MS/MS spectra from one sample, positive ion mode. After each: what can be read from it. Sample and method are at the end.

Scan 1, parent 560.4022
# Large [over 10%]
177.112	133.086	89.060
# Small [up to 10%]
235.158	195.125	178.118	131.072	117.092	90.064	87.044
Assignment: Main product ions: 177.112 C8H17O4+, 133.086 C6H13O3+, 89.060 C4H9O2+. C26H58NO11+; most likely C26H54O11 as [M+NH4]+. No structure assigned. Class: Organooxygen compounds. RT 207 s.
Possible structures for C26H54O11 [M+NH4]+ (probability): 12% CC(CO)OCC(C)OCC(C)OCC(C)OCC(C)OCC(C)OCCOCCOCCOCCO (in silico) | 4% CC(O)COC(C)COC(C)COC(C)COC(C)COC(C)COCCOCCOCCOCCO (in silico) | 84% not listed

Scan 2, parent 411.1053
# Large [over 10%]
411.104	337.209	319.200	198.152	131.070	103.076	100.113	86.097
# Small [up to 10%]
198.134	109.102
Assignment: By mass alone: 109.102 C8H13+, 100.113 C6H14N+, 86.097 C5H12N+. Commonly read as 86.097 (leucine or isoleucine immonium), though other structures fit. RT 209 s.

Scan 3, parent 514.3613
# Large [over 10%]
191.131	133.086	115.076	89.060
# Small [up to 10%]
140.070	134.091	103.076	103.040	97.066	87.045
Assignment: By mass alone: 115.076 C6H11O2+, 89.060 C4H9O2+. Commonly read as 89.060 (polyethylene glycol unit), though other structures fit. RT 208 s.

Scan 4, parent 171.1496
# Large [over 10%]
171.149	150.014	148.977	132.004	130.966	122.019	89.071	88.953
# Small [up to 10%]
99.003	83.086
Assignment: Ion formula probably C9H19N2O+. This spectrum alone may not be enough to confirm it. Some main peaks are unassigned, so the spectrum may be mixed. RT 206 s.

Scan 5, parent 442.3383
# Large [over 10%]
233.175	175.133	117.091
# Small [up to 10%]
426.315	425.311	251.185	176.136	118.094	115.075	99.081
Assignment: [M+NH4]+ of C21H44O8, probably PPG (7), CC(O)COC(C)COC(C)COC(C)COC(C)COC(C)COC(C)CO. Class: Organooxygen compounds. RT 210 s.
Possible structures for C21H44O8 [M+NH4]+ (probability): 76% PPG (7), CC(O)COC(C)COC(C)COC(C)COC(C)COC(C)COC(C)CO | 4% CC(O)COCC(C)OCC(C)OCC(C)OCC(C)OCC(C)OCC(C)O | 20% not listed

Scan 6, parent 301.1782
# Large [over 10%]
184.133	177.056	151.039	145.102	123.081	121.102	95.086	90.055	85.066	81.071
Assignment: Ion formula probably C19H25O3+. This ion alone may not settle the call. RT 207 s.

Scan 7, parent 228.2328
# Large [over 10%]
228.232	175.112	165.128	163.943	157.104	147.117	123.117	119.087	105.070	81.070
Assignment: Ion formula probably C14H30NO+. A better scan would help confirm this. RT 209 s.

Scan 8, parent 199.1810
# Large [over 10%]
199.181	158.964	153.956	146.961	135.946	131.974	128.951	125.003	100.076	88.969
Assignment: Ion formula probably C11H23N2O+. This spectrum alone may not be enough to confirm it. Some main peaks are unassigned, so the spectrum may be mixed. RT 208 s.

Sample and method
Source: Zea mays
Instrument: Q-Exactive
Preparation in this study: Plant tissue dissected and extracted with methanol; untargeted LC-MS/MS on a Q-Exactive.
Extract: methanol
Treatment: untreated control
Material: corn plant tissue
Project: Corn-Bacillus Interaction V
